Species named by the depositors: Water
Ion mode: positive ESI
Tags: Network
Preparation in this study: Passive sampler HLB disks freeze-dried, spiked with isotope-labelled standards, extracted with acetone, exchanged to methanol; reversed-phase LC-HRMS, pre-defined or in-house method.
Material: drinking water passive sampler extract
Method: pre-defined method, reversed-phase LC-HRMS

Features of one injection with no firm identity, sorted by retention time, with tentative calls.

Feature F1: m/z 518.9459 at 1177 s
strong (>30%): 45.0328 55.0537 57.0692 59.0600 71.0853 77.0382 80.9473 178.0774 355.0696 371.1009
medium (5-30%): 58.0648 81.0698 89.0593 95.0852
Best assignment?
Fragments with one fitting formula: 95.0852 C7H11+, 89.0593 C4H9O2+, 81.0698 C6H9+, 71.0853 C5H11+, 59.0600 C2H7N2+, 58.0648 C3H8N+. Possible markers: 89.0593 (polyethylene glycol unit).

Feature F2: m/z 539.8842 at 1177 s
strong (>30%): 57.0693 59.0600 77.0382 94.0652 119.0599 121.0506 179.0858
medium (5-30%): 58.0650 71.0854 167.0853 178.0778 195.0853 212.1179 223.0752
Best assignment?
Fragments with one fitting formula: 94.0652 C6H8N+, 77.0382 C6H5+, 71.0854 C5H11+, 59.0600 C2H7N2+, 58.0650 C3H8N+.

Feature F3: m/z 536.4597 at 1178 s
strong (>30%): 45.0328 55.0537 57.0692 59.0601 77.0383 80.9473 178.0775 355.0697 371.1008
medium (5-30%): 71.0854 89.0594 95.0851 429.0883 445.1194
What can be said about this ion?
Fragments with one fitting formula: 89.0594 C4H9O2+, 77.0383 C6H5+, 71.0854 C5H11+, 59.0601 C2H7N2+. Possible markers: 89.0594 (polyethylene glycol unit).

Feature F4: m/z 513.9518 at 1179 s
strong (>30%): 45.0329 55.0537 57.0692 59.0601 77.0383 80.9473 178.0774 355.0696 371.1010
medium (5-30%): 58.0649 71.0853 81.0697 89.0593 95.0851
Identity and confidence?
Fragments with one fitting formula: 95.0851 C7H11+, 89.0593 C4H9O2+, 81.0697 C6H9+, 77.0383 C6H5+, 71.0853 C5H11+, 59.0601 C2H7N2+, 58.0649 C3H8N+. Possible markers: 89.0593 (polyethylene glycol unit).

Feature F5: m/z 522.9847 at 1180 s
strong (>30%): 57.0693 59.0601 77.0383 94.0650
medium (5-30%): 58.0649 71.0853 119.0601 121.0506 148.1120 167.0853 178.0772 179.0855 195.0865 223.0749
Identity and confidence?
Fragments with one fitting formula: 148.1120 C10H14N+, 119.0601 C7H7N2+, 94.0650 C6H8N+, 77.0383 C6H5+, 71.0853 C5H11+, 59.0601 C2H7N2+, 58.0649 C3H8N+.

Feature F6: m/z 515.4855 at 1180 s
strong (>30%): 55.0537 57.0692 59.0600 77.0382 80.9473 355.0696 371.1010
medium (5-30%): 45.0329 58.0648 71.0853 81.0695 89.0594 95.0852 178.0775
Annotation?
Fragments with one fitting formula: 95.0852 C7H11+, 89.0594 C4H9O2+, 81.0695 C6H9+, 77.0382 C6H5+, 71.0853 C5H11+, 59.0600 C2H7N2+, 58.0648 C3H8N+. Possible markers: 89.0594 (polyethylene glycol unit).

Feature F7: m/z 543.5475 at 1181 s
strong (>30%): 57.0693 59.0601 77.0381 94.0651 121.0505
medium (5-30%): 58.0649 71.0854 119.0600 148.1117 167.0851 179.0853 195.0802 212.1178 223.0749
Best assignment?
Fragments with one fitting formula: 94.0651 C6H8N+, 71.0854 C5H11+, 59.0601 C2H7N2+, 58.0649 C3H8N+.

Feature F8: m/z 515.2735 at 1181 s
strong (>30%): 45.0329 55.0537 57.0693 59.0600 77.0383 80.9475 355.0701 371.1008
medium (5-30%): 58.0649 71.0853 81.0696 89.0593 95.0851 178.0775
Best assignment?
Fragments with one fitting formula: 89.0593 C4H9O2+, 81.0696 C6H9+, 77.0383 C6H5+, 71.0853 C5H11+, 59.0600 C2H7N2+, 58.0649 C3H8N+. Possible markers: 89.0593 (polyethylene glycol unit).
